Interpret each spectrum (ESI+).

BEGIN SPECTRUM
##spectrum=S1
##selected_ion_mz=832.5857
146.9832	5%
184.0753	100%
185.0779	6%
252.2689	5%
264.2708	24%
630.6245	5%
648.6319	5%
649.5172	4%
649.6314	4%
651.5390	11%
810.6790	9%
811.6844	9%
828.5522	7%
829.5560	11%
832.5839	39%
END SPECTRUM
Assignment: Probably PC 40:7, C48H82NO8P, as [M+H]+. Observed at 14.7 min.
Peaks: 146.9832 C4H4O4P+; 252.2689 C17H34N+; 264.2708 C18H34N+; 630.6245 C42H80NO2+; 649.6314 C46H81O+; 832.5839 C48H83NO8P+ precursor

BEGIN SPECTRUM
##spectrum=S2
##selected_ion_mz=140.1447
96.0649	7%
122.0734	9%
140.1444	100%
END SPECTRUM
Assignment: Tentative composition C9H18N+. A better scan would help confirm this. Observed at 14.6 min.

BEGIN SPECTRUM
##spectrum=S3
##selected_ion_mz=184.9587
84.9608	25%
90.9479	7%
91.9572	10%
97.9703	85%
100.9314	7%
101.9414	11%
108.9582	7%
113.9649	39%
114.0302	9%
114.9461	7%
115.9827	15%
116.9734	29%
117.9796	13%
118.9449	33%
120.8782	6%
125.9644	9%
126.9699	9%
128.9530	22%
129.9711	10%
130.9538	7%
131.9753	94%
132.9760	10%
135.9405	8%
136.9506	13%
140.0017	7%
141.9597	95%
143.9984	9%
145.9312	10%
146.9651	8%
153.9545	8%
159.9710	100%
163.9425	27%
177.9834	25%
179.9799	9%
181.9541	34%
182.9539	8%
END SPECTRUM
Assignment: Likely inorganic or metal-containing ion. Observed at 15.0 min.

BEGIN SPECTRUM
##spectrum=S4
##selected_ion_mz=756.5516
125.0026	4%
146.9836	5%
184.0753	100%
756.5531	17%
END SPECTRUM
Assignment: Ion C42H79NO8P+, likely [M+H]+ of C42H78NO8P; structure open. Likely class: Glycerophospholipids. A better scan would help confirm this. Observed at 12.7 min.
Peaks: 146.9836 C4H4O4P+; 756.5531 C42H79NO8P+ precursor

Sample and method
Source: Mus musculus
MS platform: maXis
Material: brain
Treatment: poly I:C, Streptococcus
Project: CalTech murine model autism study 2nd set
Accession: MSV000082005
